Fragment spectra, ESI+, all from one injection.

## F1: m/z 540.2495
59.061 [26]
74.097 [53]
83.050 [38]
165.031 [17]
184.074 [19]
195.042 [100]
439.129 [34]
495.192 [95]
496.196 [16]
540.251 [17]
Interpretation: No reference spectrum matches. Formula: undetermined. Neutral losses: C2H7N to 495.192. Small ions: 74.097 C4H12N+, 59.061 C2H7N2+. Observed at 2.1 min.

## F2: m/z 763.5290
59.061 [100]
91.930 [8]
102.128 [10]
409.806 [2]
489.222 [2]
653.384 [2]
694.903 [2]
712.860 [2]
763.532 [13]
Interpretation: Ion formula probably C39H75N2O12+. Another ion of the same compound would help confirm this. (p = 0.77). Observed at 3.1 min.
Annotated peaks: m/z 59.061 C2H7N2+ | m/z 102.128 C6H16N+ | m/z 763.532 C39H75N2O12+ (precursor)

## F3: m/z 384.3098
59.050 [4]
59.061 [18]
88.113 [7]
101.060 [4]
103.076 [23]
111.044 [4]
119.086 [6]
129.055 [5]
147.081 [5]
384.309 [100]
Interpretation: Ion formula probably C20H43NNaO4+. Another ion of the same compound would help confirm this. (p = 0.78). Observed at 2.2 min.
Annotated peaks: m/z 59.050 C3H7O+ | m/z 88.113 C5H14N+ | m/z 101.060 C5H9O2+ | m/z 103.076 C5H11O2+ | m/z 111.044 C6H7O2+ | m/z 119.086 C9H11+ | m/z 129.055 C6H9O3+ | m/z 384.309 C20H43NNaO4+ (precursor)

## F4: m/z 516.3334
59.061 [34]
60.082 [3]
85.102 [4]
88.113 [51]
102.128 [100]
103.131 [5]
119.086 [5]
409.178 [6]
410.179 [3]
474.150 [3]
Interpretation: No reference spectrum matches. Formula: undetermined. Small ions: 102.128 C6H16N+, 88.113 C5H14N+, 59.061 C2H7N2+. Observed at 2.3 min.

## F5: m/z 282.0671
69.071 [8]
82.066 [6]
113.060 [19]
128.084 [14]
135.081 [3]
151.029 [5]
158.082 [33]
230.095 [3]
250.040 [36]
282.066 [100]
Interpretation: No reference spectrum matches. Formula: undetermined. Small ions: 82.066 C5H8N+, 69.071 C5H9+. Observed at 2.5 min.

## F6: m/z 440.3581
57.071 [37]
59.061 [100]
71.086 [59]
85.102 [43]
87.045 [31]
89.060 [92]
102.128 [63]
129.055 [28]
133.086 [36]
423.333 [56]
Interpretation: Composition C22H50NO7+; not identified further. Class: Organooxygen compounds. (p = 0.99). Observed at 3.1 min.
Annotated peaks: m/z 57.071 C4H9+ | m/z 71.086 C5H11+ | m/z 85.102 C6H13+ | m/z 87.045 C4H7O2+ | m/z 89.060 C4H9O2+ | m/z 129.055 C6H9O3+ | m/z 133.086 C6H13O3+ | m/z 423.333 C22H47O7+ (NH3 lost)

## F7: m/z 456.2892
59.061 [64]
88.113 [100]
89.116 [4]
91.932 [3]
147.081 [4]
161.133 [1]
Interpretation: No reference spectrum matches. Candidate ion formulas, none certain: C23H42N3O4S+, score 0.13. Small ions: 88.113 C5H14N+, 59.061 C2H7N2+. Observed at 2.7 min.

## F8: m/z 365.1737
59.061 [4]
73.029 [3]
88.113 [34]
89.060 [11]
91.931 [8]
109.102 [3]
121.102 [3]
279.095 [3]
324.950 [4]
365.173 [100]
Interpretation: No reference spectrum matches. Formula: undetermined. Small ions: 121.102 C9H13+, 109.102 C8H13+, 89.060 C4H9O2+, 88.113 C5H14N+, 73.029 C3H5O2+, 59.061 C2H7N2+. Often a marker: 89.060 (polyethylene glycol unit); isomers are possible. Observed at 2.7 min.

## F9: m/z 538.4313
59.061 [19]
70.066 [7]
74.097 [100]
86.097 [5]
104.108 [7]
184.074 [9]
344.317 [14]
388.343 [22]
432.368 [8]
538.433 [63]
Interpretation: Tentatively CCCCCCCCCCCCN(CCOCCOCCOCCO)CCOCCOCCOCCO or a related isomer (C28H59NO8, [M+H]+). (p = 0.63). Observed at 2.1 min.
Annotated peaks: m/z 70.066 C4H8N+ | m/z 74.097 C4H12N+ | m/z 86.097 C5H12N+ | m/z 104.108 C5H14NO+ | m/z 344.317 C20H42NO3+ | m/z 388.343 C22H46NO4+ | m/z 432.368 C24H50NO5+ | m/z 538.433 C28H60NO8+ (precursor)
Candidates for C28H59NO8 [M+H]+, with the chance of each: CCCCCCCCCCCCN(CCOCCOCCOCCO)CCOCCOCCOCCO, p=63% | none of these, p=37%

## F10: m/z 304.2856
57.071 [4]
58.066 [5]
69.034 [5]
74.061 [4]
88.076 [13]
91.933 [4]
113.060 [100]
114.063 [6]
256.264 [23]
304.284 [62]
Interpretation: Tentatively N,N-bis(2-hydroxyethyl)tridecan-1-amine oxide, CCCCCCCCCCCCC[N+]([O-])(CCO)CCO or a related isomer (C17H37NO3, [M+H]+). (p = 0.59). Observed at 2.8 min.
Annotated peaks: m/z 57.071 C4H9+ | m/z 58.066 C3H8N+ | m/z 69.034 C4H5O+ | m/z 74.061 C3H8NO+ | m/z 88.076 C4H10NO+ | m/z 113.060 C6H9O2+ | m/z 256.264 C16H34NO+ (CH4O2 lost) | m/z 304.284 C17H38NO3+ (precursor)
Candidates for C17H37NO3 [M+H]+, with the chance of each: N,N-bis(2-hydroxyethyl)tridecan-1-amine oxide, CCCCCCCCCCCCC[N+]([O-])(CCO)CCO, p=59% | none of these, p=41%

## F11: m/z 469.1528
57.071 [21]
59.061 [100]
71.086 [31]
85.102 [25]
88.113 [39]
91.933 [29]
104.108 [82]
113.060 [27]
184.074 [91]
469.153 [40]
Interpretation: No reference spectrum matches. Formula: undetermined. Small ions: 104.108 C5H14NO+, 88.113 C5H14N+, 85.102 C6H13+, 71.086 C5H11+, 59.061 C2H7N2+, 57.071 C4H9+. Often a marker: 104.108 (choline); isomers are possible. Observed at 3.3 min.

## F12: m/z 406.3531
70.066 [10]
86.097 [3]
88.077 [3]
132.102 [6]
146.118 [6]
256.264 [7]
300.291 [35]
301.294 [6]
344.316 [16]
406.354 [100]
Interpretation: Tentatively CCCCCCCCCCCCN(CCOCCO)CCOCCOCCO or a related isomer (C22H47NO5, [M+H]+). Class: Organonitrogen compounds. (p = 0.70). Observed at 2.1 min.
Annotated peaks: m/z 70.066 C4H8N+ | m/z 86.097 C5H12N+ | m/z 88.077 C4H10NO+ | m/z 132.102 C6H14NO2+ | m/z 146.118 C7H16NO2+ | m/z 256.264 C16H34NO+ | m/z 300.291 C18H38NO2+ | m/z 344.316 C20H42NO3+ (C2H6O2 lost) | m/z 406.354 C22H48NO5+ (precursor)
Candidates for C22H47NO5 [M+H]+, with the chance of each: CCCCCCCCCCCCN(CCOCCO)CCOCCOCCO, p=70% | CCCCCCCCCCCCN(CCO)CCOCCOCCOCCO, p=3% | none of these, p=27%

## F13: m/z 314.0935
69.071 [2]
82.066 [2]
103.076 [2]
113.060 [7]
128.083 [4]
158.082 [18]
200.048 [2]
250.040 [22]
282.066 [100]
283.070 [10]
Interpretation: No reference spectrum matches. Formula: undetermined. Observed at 2.5 min.

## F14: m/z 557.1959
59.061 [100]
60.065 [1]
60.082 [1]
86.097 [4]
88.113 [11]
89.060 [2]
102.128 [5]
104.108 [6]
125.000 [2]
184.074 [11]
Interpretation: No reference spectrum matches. Formula: undetermined. Small ions: 104.108 C5H14NO+, 88.113 C5H14N+, 59.061 C2H7N2+. Observed at 2.4 min.

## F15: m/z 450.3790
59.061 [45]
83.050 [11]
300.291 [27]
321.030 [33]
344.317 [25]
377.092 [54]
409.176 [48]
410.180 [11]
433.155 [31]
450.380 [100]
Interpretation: Ion formula probably C24H52NO6+. Some main peaks are unassigned, so the spectrum may be mixed. Observed at 2.3 min.

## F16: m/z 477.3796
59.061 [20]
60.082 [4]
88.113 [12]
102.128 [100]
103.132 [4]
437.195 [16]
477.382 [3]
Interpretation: Ion formula probably C26H53O7+. Another ion of the same compound would help confirm this. Some main peaks are unassigned, so the spectrum may be mixed. Observed at 2.3 min.

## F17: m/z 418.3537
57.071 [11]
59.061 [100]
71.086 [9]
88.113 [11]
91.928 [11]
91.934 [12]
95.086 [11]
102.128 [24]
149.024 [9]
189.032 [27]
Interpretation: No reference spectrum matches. Formula: undetermined. Small ions: 102.128 C6H16N+, 95.086 C7H11+, 88.113 C5H14N+, 71.086 C5H11+, 59.061 C2H7N2+, 57.071 C4H9+. Observed at 3.0 min.

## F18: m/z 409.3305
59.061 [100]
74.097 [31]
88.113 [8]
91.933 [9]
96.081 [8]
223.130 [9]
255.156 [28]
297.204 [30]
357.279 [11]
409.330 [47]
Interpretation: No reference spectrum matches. Formula: undetermined. Small ions: 96.081 C6H10N+, 88.113 C5H14N+, 74.097 C4H12N+, 59.061 C2H7N2+. Observed at 2.8 min.

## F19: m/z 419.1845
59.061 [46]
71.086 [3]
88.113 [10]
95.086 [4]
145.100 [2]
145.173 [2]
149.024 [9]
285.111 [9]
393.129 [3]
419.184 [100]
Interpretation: Ion formula probably C24H28NaO5+. Another ion of the same compound would help confirm this. Observed at 2.7 min.

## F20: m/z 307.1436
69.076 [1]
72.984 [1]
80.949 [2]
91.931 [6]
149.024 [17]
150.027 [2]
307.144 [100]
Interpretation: Composition C15H25NaO3P+; not identified further. Another ion of the same compound would help confirm this. Observed at 2.9 min.

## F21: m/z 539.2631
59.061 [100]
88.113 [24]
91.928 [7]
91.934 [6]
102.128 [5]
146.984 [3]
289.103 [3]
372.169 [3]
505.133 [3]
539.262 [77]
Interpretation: Composition C29H40NaO8+; not identified further. Another ion of the same compound would help confirm this. Some main peaks are unassigned, so the spectrum may be mixed. Observed at 2.8 min.

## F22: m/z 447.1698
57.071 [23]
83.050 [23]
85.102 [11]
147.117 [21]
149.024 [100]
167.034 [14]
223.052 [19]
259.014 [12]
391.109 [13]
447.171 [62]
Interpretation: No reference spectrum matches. Candidate ion formulas, none certain: C21H27N4O5S+, score 0.16. Neutral losses: C4H8 to 391.109. Small ions: 85.102 C6H13+, 57.071 C4H9+. Observed at 3.3 min.

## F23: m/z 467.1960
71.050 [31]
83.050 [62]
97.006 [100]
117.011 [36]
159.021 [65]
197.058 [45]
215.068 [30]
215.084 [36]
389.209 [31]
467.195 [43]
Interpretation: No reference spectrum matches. Formula: undetermined. Observed at 2.1 min.

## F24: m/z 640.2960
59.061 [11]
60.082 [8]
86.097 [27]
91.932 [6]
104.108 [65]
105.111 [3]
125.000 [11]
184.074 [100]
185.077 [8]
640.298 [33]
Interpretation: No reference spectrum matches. Formula: undetermined. Small ions: 104.108 C5H14NO+, 86.097 C5H12N+, 60.082 C3H10N+, 59.061 C2H7N2+. Often a marker: 104.108 (choline); isomers are possible. Observed at 2.2 min.

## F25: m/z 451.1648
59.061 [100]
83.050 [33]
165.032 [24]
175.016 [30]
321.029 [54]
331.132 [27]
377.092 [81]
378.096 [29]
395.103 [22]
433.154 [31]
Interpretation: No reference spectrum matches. Candidate ion formulas, none certain: C21H28N2O7P+, score 0.23. Neutral losses: H2O to 433.154, C4H8 to 395.103. Small ions: 59.061 C2H7N2+. Observed at 2.4 min.

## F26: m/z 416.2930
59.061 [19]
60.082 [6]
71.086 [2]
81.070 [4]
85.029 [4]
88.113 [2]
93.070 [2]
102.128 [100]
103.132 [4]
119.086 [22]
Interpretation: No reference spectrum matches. Formula: undetermined. Small ions: 119.086 C9H11+, 102.128 C6H16N+, 60.082 C3H10N+, 59.061 C2H7N2+. Observed at 3.0 min.

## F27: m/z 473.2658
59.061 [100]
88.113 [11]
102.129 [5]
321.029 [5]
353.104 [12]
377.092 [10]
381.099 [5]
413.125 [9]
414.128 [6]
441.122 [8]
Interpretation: Ion formula probably C22H43NaO7P+. Another ion of the same compound would help confirm this. Some main peaks are unassigned, so the spectrum may be mixed. Observed at 3.0 min.

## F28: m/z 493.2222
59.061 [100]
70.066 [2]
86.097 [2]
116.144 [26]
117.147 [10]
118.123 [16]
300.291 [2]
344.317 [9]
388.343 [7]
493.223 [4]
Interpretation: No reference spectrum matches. Formula: undetermined. Small ions: 118.123 C6H16NO+, 116.144 C7H18N+, 59.061 C2H7N2+. Observed at 2.1 min.

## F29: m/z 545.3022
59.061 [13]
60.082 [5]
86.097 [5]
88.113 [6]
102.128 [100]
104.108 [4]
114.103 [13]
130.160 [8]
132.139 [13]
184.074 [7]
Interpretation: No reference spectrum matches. Formula: undetermined. Small ions: 132.139 C7H18NO+, 130.160 C8H20N+, 102.128 C6H16N+, 88.113 C5H14N+, 59.061 C2H7N2+. Observed at 2.2 min.

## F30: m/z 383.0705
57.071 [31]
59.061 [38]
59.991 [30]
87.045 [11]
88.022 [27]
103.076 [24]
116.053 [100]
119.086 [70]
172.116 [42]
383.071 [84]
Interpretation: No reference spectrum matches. Candidate ion formulas, none certain: C11H19N4O7S2+, score 0.08. Small ions: 119.086 C9H11+, 87.045 C4H7O2+, 59.061 C2H7N2+, 57.071 C4H9+. Observed at 3.2 min.

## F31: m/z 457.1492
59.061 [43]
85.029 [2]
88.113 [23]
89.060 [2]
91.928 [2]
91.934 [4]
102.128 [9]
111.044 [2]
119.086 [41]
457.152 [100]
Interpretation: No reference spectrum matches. Formula: undetermined. Small ions: 119.086 C9H11+, 102.128 C6H16N+, 88.113 C5H14N+, 59.061 C2H7N2+. Observed at 2.2 min.

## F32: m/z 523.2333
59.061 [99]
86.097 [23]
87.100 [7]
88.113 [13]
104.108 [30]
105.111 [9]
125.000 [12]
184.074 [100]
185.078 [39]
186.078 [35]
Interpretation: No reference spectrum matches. Formula: undetermined. Small ions: 104.108 C5H14NO+, 88.113 C5H14N+, 86.097 C5H12N+, 59.061 C2H7N2+. Often a marker: 104.108 (choline); isomers are possible. Observed at 3.1 min.

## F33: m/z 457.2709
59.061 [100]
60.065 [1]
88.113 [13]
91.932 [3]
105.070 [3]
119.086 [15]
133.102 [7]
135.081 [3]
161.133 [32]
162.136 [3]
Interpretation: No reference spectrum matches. Candidate ion formulas, none certain: C26H37N2O5+, score 0.25. Small ions: 133.102 C10H13+, 119.086 C9H11+, 88.113 C5H14N+, 59.061 C2H7N2+. Observed at 2.6 min.

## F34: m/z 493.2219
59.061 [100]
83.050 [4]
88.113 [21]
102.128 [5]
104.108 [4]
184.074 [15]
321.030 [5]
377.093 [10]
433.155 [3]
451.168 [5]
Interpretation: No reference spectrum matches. Candidate ion formulas, none certain: C25H34KN4O4+, score 0.71. If right, neutral C25H34N4O4, [M+K]+. If C25H34KN4O4+: fragments: 377.093 C19H18KN2O4+, 321.030 C15H10KN2O4+, 102.128 C6H16N+, 88.113 C5H14N+, 59.061 C2H7N2+. Observed at 2.5 min.

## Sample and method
Sample origin: Homo sapiens
Acquired on: Q-Exactive
Preparation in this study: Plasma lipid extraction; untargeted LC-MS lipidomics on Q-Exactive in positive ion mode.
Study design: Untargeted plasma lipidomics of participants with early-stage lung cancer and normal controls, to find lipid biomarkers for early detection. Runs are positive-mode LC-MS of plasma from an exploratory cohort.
Clinical group: normal control
Material: plasma
Method: positive mode LC-MS, Q-Exactive
Title: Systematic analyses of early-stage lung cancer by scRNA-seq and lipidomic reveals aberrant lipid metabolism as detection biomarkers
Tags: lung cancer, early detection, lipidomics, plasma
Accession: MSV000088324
